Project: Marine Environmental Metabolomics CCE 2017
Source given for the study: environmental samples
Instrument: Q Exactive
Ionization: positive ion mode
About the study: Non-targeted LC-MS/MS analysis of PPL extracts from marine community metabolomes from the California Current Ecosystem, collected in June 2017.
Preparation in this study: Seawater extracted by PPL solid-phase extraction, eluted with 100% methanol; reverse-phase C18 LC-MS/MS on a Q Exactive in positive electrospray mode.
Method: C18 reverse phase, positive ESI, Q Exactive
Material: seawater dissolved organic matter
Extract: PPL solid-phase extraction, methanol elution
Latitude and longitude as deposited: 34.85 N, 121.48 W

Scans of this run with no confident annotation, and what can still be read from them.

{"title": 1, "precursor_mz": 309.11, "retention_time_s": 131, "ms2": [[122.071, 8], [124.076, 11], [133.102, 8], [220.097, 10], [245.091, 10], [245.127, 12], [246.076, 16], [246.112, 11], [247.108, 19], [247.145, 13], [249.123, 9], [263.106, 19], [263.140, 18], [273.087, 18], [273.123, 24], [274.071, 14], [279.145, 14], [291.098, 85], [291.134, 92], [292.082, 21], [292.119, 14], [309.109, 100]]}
Low-mass fragments fit 124.076 C7H10NO+, 122.071 C6H8N3+.

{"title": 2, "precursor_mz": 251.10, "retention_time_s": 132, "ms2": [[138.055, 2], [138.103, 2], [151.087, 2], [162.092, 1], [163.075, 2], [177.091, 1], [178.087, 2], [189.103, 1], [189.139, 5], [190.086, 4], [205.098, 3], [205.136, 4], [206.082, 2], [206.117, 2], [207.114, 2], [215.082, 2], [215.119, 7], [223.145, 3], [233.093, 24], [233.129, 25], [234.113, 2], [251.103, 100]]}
Low-mass fragments fit 151.087 C8H11N2O+, 138.055 C7H8NO2+.

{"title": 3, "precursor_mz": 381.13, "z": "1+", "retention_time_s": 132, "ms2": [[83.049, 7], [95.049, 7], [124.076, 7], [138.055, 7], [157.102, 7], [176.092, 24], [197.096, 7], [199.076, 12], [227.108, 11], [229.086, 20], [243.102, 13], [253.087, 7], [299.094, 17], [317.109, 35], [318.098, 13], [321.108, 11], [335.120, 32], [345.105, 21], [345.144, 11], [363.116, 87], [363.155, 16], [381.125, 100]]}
Low-mass fragments fit 138.055 C7H8NO2+, 124.076 C7H10NO+, 95.049 C6H7O+, 83.049 C5H7O+.

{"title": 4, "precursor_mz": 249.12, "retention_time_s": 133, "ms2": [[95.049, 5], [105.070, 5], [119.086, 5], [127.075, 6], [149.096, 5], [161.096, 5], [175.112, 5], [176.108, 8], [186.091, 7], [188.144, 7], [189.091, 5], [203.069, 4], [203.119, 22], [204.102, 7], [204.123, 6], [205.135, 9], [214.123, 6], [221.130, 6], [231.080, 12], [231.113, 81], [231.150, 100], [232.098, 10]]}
Low-mass fragments fit 127.075 C7H11O2+, 119.086 C9H11+, 105.070 C8H9+.

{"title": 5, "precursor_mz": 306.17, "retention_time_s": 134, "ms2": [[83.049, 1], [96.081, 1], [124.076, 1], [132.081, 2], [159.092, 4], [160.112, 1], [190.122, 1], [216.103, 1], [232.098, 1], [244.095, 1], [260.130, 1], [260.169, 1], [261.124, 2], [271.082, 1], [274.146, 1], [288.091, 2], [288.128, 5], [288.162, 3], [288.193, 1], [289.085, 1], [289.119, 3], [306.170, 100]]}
Low-mass fragments fit 160.112 C11H14N+, 159.092 C10H11N2+, 132.081 C9H10N+, 124.076 C7H10NO+, 96.081 C6H10N+, 83.049 C5H7O+.

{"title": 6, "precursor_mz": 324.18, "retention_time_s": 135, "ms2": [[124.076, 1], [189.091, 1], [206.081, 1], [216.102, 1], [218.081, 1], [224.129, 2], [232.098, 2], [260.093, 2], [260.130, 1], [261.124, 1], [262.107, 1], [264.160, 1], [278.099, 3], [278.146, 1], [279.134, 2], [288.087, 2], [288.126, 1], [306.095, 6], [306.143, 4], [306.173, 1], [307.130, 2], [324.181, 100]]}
Low-mass fragments fit 124.076 C7H10NO+.

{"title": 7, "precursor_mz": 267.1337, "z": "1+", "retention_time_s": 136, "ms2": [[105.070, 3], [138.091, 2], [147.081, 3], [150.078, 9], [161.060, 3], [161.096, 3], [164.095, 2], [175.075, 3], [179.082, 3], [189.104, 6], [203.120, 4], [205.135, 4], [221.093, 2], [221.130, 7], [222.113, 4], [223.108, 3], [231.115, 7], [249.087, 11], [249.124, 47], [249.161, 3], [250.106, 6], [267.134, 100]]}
Low-mass fragments fit 150.078 C6H8N5+, 138.091 C8H12NO+, 105.070 C8H9+.

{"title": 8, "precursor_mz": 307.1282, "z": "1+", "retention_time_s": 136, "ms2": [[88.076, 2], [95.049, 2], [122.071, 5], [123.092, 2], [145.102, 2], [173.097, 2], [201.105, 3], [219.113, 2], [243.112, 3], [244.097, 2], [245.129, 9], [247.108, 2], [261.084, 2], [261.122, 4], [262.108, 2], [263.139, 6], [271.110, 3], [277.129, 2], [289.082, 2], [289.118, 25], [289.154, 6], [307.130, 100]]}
Low-mass fragments fit 123.092 C7H11N2+, 122.071 C6H8N3+, 95.049 C6H7O+, 88.076 C4H10NO+.
